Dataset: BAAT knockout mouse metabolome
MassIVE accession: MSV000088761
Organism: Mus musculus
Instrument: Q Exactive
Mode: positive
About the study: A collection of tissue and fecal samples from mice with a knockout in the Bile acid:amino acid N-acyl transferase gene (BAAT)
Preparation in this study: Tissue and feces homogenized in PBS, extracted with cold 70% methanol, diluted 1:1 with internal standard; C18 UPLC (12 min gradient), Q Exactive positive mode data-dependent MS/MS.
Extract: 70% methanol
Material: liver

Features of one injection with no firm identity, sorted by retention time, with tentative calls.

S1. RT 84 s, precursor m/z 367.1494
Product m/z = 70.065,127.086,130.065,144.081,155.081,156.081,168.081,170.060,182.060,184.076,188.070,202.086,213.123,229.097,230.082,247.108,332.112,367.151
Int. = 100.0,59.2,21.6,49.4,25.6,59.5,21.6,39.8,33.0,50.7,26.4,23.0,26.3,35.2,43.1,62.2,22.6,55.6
The ion at 184.076 would be the monomer if this is a proton-bound dimer. Mass differences fit H2O + NH3 to 332.112. Formula candidates: C17H23N2O7+ 0.92. If right, neutral C17H22N2O7, [M+H]+. If C17H23N2O7+: assigned ions: 332.112 C17H18NO6+, 247.108 C13H15N2O3+, 230.082 C13H12NO3+, 229.097 C13H13N2O2+, 213.123 C10H17N2O3+, 202.086 C12H12NO2+, 188.070 C11H10NO2+, 184.076 C12H10NO+, 182.060 C12H8NO+, 170.060 C11H8NO+, 168.081 C12H10N+, 156.081 C11H10N+, 155.081 C7H11N2O2+, 144.081 C10H10N+, 130.065 C9H8N+, 127.086 C6H11N2O+, 70.065 C4H8N+. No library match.

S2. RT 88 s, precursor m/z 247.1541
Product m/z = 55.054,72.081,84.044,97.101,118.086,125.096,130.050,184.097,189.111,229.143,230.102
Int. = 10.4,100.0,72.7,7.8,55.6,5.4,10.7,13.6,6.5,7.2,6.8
Best ion formula, uncertain: C12H23O5+. This ion alone may not settle the call. Some main peaks are unassigned, so the spectrum may be mixed.

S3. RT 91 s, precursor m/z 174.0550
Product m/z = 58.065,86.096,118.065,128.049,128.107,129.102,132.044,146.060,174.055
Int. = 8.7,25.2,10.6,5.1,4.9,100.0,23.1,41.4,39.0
Best ion formula, uncertain: C10H8NO2+. This ion alone may not settle the call. Some main peaks are unassigned, so the spectrum may be mixed.

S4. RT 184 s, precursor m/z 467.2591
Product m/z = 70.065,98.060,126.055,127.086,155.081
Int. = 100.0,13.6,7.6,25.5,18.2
Formula candidates: C20H39N2O10+ 0.56; C21H35N6O6+ 0.31. If C20H39N2O10+: fragments: 155.081 C7H11N2O2+, 127.086 C6H11N2O+, 126.055 C6H8NO2+, 98.060 C5H8NO+, 70.065 C4H8N+. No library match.

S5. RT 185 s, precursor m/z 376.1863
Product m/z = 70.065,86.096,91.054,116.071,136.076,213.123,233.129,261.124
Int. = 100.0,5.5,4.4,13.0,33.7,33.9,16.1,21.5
ann = C4H8N+,C5H12N+,C7H7+,C5H10NO2+,C8H10NO+,C10H17N2O3+,C13H17N2O2+,C14H17N2O3+
[M+H]+ of C19H25N3O5; probably Tyr-Pro-Pro, NC(Cc1ccc(O)cc1)C(=O)N1CCCC1C(=O)N1CCCC1C(=O)O or a near isomer. Likely class: Polypeptides.
Ranked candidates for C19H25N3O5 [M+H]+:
Tyr-Pro-Pro, NC(Cc1ccc(O)cc1)C(=O)N1CCCC1C(=O)N1CCCC1C(=O)O, p=0.74
not listed, p=0.26

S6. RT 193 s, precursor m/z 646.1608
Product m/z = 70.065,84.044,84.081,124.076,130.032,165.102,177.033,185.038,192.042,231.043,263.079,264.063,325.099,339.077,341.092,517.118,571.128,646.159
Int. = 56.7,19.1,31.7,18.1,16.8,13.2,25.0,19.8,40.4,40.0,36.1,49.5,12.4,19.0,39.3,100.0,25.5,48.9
Mass differences fit C2H5NO2 to 571.128, C5H7NO3 to 517.118. By mass alone: 165.102 C9H13N2O+, 124.076 C7H10NO+, 84.081 C5H10N+, 84.044 C4H6NO+, 70.065 C4H8N+. Possible markers: 84.081 (lysine or pipecolate immonium), 84.044 (glutamate or glutamine fragment), 70.065 (proline immonium). No formula scored well. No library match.

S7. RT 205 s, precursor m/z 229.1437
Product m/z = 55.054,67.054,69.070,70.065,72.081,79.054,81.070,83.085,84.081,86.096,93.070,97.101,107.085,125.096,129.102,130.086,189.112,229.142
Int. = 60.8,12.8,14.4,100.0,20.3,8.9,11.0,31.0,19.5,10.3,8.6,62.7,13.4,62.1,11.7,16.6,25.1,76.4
Mass differences fit C5H8O4 to 97.101, C6H10O4 to 83.085. By mass alone: 125.096 C8H13O+, 107.085 C8H11+, 97.101 C7H13+, 93.070 C7H9+, 86.096 C5H12N+, 84.081 C5H10N+, 83.085 C6H11+, 81.070 C6H9+, 79.054 C6H7+, 72.081 C4H10N+, 70.065 C4H8N+, 69.070 C5H9+, 67.054 C5H7+, 55.054 C4H7+. Possible markers: 84.081 (lysine or pipecolate immonium), 70.065 (proline immonium). No formula scored well. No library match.

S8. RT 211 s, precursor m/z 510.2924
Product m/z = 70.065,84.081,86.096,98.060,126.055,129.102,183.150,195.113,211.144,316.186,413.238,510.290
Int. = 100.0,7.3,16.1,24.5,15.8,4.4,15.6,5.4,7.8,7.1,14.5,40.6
ann = C4H8N+,C5H10N+,C5H12N+,C5H8NO+,C6H8NO2+,-,C10H19N2O+,C10H15N2O2+,C11H19N2O2+,C14H26N3O5+,-,precursor
Best ion formula, uncertain: C24H45KN3O6+. This ion alone may not settle the call.

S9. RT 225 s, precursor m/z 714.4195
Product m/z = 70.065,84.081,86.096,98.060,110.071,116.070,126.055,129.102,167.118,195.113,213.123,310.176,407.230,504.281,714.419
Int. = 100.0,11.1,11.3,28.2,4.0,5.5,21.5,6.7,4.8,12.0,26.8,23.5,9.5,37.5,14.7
By mass alone: 126.055 C6H8NO2+, 116.070 C5H10NO2+, 98.060 C5H8NO+, 86.096 C5H12N+, 84.081 C5H10N+, 70.065 C4H8N+. Possible markers: 70.065 (proline immonium). No formula scored well. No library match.

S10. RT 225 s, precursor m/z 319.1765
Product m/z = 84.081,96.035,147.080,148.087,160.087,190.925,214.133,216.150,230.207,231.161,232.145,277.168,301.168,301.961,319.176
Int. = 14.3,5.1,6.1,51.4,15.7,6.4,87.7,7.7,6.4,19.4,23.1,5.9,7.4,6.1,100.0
ann = C5H10N+,-,C10H11O+,C8H10N3+,C9H10N3+,-,C13H16N3+,C13H18N3+,-,C13H19N4+,C13H18N3O+,-,-,-,precursor
Best ion formula, uncertain: C16H23N4O3+. This ion alone may not settle the call.

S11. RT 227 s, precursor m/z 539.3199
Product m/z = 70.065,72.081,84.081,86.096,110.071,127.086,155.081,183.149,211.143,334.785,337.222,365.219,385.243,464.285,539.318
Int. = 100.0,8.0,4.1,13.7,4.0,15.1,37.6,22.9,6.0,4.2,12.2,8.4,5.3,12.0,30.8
ann = C4H8N+,C4H10N+,C5H10N+,C5H12N+,C5H8N3+,C6H11N2O+,C7H11N2O2+,C10H19N2O+,C11H19N2O2+,-,-,C18H29N4O4+,C18H33N4O5+,C23H38N5O5+,precursor
Best ion formula, uncertain: C25H43N6O7+. Likely class: Polypeptides.

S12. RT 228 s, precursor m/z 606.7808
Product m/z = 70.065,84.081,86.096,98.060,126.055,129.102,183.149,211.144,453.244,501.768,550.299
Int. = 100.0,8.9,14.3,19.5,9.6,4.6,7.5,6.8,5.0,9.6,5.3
By mass alone: 126.055 C6H8NO2+, 98.060 C5H8NO+, 86.096 C5H12N+, 84.081 C5H10N+, 70.065 C4H8N+. Possible markers: 70.065 (proline immonium). No formula scored well. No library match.

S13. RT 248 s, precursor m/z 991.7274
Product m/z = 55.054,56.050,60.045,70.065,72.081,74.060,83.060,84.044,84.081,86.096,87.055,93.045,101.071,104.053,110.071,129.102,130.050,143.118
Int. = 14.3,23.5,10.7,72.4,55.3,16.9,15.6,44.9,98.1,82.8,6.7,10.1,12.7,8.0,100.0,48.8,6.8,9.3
By mass alone: 143.118 C7H15N2O+, 130.050 C5H8NO3+, 110.071 C5H8N3+, 101.071 C4H9N2O+, 93.045 C5H5N2+, 87.055 C3H7N2O+, 86.096 C5H12N+, 84.081 C5H10N+, 84.044 C4H6NO+, 83.060 C4H7N2+, 74.060 C3H8NO+, 72.081 C4H10N+, 70.065 C4H8N+, 60.045 C2H6NO+, 56.050 C3H6N+, 55.054 C4H7+. Possible markers: 110.071 (histidine immonium), 86.096 (leucine or isoleucine immonium), 84.081 (lysine or pipecolate immonium). No formula scored well. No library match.

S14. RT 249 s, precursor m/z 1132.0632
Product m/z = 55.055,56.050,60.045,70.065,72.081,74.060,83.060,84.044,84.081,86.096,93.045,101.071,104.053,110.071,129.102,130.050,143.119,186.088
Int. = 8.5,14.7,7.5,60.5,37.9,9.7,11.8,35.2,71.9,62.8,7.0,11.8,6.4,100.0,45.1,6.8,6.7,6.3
By mass alone: 130.050 C5H8NO3+, 110.071 C5H8N3+, 101.071 C4H9N2O+, 93.045 C5H5N2+, 86.096 C5H12N+, 84.081 C5H10N+, 84.044 C4H6NO+, 83.060 C4H7N2+, 74.060 C3H8NO+, 72.081 C4H10N+, 70.065 C4H8N+, 60.045 C2H6NO+, 56.050 C3H6N+, 55.055 C4H7+. Possible markers: 110.071 (histidine immonium), 86.096 (leucine or isoleucine immonium), 84.081 (lysine or pipecolate immonium). No formula scored well. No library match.

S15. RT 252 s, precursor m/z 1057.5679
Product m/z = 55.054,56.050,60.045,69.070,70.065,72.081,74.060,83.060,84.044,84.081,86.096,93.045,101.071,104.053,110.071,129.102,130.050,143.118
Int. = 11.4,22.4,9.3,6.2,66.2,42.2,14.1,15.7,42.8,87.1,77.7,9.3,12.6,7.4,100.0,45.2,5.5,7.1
By mass alone: 143.118 C7H15N2O+, 130.050 C5H8NO3+, 110.071 C5H8N3+, 101.071 C4H9N2O+, 93.045 C5H5N2+, 86.096 C5H12N+, 84.081 C5H10N+, 84.044 C4H6NO+, 83.060 C4H7N2+, 74.060 C3H8NO+, 72.081 C4H10N+, 70.065 C4H8N+, 69.070 C5H9+, 60.045 C2H6NO+, 56.050 C3H6N+, 55.054 C4H7+. Possible markers: 110.071 (histidine immonium), 86.096 (leucine or isoleucine immonium), 84.081 (lysine or pipecolate immonium). No formula scored well. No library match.

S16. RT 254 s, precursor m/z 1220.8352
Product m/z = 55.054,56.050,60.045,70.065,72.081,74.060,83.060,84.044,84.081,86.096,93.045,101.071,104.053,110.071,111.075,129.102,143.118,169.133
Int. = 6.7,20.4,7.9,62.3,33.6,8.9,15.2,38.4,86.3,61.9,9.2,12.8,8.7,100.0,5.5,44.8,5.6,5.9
By mass alone: 169.133 C9H17N2O+, 143.118 C7H15N2O+, 110.071 C5H8N3+, 101.071 C4H9N2O+, 93.045 C5H5N2+, 86.096 C5H12N+, 84.081 C5H10N+, 84.044 C4H6NO+, 83.060 C4H7N2+, 74.060 C3H8NO+, 72.081 C4H10N+, 70.065 C4H8N+, 60.045 C2H6NO+, 56.050 C3H6N+, 55.054 C4H7+. Possible markers: 110.071 (histidine immonium), 86.096 (leucine or isoleucine immonium), 84.081 (lysine or pipecolate immonium). No formula scored well. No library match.

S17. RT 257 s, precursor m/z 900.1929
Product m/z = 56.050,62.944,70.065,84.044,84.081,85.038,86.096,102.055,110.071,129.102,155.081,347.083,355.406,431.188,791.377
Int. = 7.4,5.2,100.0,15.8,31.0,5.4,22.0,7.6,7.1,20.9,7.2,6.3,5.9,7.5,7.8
By mass alone: 110.071 C5H8N3+, 102.055 C4H8NO2+, 86.096 C5H12N+, 84.081 C5H10N+, 84.044 C4H6NO+, 70.065 C4H8N+, 56.050 C3H6N+. Possible markers: 86.096 (leucine or isoleucine immonium), 84.081 (lysine or pipecolate immonium), 84.044 (glutamate or glutamine fragment). No formula scored well. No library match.

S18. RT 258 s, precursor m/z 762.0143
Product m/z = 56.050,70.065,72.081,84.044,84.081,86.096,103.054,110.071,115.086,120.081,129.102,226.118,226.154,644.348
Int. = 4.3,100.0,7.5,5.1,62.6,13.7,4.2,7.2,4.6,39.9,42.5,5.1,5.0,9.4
By mass alone: 110.071 C5H8N3+, 86.096 C5H12N+, 84.081 C5H10N+, 84.044 C4H6NO+, 72.081 C4H10N+, 70.065 C4H8N+. Possible markers: 84.081 (lysine or pipecolate immonium), 70.065 (proline immonium). No formula scored well. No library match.

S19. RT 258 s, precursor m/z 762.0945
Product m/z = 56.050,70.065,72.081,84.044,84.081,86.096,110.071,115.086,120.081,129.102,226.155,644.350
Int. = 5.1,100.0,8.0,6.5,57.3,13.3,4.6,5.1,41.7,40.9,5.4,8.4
By mass alone: 115.086 C5H11N2O+, 86.096 C5H12N+, 84.081 C5H10N+, 84.044 C4H6NO+, 72.081 C4H10N+, 70.065 C4H8N+, 56.050 C3H6N+. Possible markers: 84.081 (lysine or pipecolate immonium), 70.065 (proline immonium). No formula scored well. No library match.

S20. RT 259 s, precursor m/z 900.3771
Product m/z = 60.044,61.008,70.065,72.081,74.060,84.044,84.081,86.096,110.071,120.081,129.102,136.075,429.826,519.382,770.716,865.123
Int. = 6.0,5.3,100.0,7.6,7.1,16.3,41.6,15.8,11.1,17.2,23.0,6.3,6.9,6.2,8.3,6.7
By mass alone: 136.075 C8H10NO+, 110.071 C5H8N3+, 86.096 C5H12N+, 84.081 C5H10N+, 84.044 C4H6NO+, 74.060 C3H8NO+, 72.081 C4H10N+, 70.065 C4H8N+, 60.044 C2H6NO+. Possible markers: 86.096 (leucine or isoleucine immonium), 84.081 (lysine or pipecolate immonium), 84.044 (glutamate or glutamine fragment). No formula scored well. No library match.

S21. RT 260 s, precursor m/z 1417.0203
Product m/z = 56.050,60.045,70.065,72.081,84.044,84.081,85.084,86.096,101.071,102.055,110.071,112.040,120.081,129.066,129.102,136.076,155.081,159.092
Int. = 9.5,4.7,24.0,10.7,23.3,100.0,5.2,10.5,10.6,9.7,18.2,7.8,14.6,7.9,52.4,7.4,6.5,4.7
By mass alone: 155.081 C7H11N2O2+, 136.076 C8H10NO+, 129.066 C5H9N2O2+, 112.040 C5H6NO2+, 110.071 C5H8N3+, 102.055 C4H8NO2+, 101.071 C4H9N2O+, 86.096 C5H12N+, 84.081 C5H10N+, 84.044 C4H6NO+, 72.081 C4H10N+, 70.065 C4H8N+, 56.050 C3H6N+. Possible markers: 110.071 (histidine immonium), 84.081 (lysine or pipecolate immonium), 84.044 (glutamate or glutamine fragment). No formula scored well. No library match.

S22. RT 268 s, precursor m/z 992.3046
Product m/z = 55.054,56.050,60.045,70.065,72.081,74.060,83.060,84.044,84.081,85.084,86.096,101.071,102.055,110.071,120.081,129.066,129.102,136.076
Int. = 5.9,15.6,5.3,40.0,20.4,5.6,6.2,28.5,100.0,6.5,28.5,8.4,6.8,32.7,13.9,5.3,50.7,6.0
By mass alone: 136.076 C8H10NO+, 129.066 C5H9N2O2+, 110.071 C5H8N3+, 102.055 C4H8NO2+, 101.071 C4H9N2O+, 86.096 C5H12N+, 84.081 C5H10N+, 84.044 C4H6NO+, 83.060 C4H7N2+, 74.060 C3H8NO+, 72.081 C4H10N+, 70.065 C4H8N+, 60.045 C2H6NO+, 56.050 C3H6N+, 55.054 C4H7+. Possible markers: 110.071 (histidine immonium), 86.096 (leucine or isoleucine immonium), 84.081 (lysine or pipecolate immonium). No formula scored well. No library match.

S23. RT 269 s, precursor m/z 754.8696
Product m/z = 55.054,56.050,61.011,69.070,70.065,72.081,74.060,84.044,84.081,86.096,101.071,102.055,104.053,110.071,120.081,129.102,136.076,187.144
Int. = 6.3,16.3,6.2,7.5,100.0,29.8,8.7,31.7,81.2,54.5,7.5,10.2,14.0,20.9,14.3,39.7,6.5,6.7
By mass alone: 136.076 C8H10NO+, 110.071 C5H8N3+, 102.055 C4H8NO2+, 101.071 C4H9N2O+, 86.096 C5H12N+, 84.081 C5H10N+, 84.044 C4H6NO+, 74.060 C3H8NO+, 72.081 C4H10N+, 70.065 C4H8N+, 69.070 C5H9+, 56.050 C3H6N+, 55.054 C4H7+. Possible markers: 110.071 (histidine immonium), 86.096 (leucine or isoleucine immonium), 84.081 (lysine or pipecolate immonium). No formula scored well. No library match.

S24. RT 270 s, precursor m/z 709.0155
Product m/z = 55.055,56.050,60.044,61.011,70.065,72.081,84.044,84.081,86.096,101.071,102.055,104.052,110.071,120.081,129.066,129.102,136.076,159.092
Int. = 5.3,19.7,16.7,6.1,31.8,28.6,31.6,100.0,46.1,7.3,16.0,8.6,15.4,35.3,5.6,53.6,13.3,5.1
By mass alone: 159.092 C10H11N2+, 136.076 C8H10NO+, 129.066 C5H9N2O2+, 110.071 C5H8N3+, 102.055 C4H8NO2+, 101.071 C4H9N2O+, 86.096 C5H12N+, 84.081 C5H10N+, 84.044 C4H6NO+, 72.081 C4H10N+, 70.065 C4H8N+, 60.044 C2H6NO+, 56.050 C3H6N+, 55.055 C4H7+. Possible markers: 110.071 (histidine immonium), 86.096 (leucine or isoleucine immonium), 84.081 (lysine or pipecolate immonium). No formula scored well. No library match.

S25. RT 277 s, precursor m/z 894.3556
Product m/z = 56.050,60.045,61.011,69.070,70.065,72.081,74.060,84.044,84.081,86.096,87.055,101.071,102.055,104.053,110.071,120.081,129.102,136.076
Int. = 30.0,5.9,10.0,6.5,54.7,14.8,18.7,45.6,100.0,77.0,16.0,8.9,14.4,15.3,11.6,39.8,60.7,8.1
By mass alone: 136.076 C8H10NO+, 110.071 C5H8N3+, 102.055 C4H8NO2+, 101.071 C4H9N2O+, 87.055 C3H7N2O+, 86.096 C5H12N+, 84.081 C5H10N+, 84.044 C4H6NO+, 74.060 C3H8NO+, 72.081 C4H10N+, 70.065 C4H8N+, 69.070 C5H9+, 60.045 C2H6NO+, 56.050 C3H6N+. Possible markers: 86.096 (leucine or isoleucine immonium), 84.081 (lysine or pipecolate immonium), 84.044 (glutamate or glutamine fragment). No formula scored well. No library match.
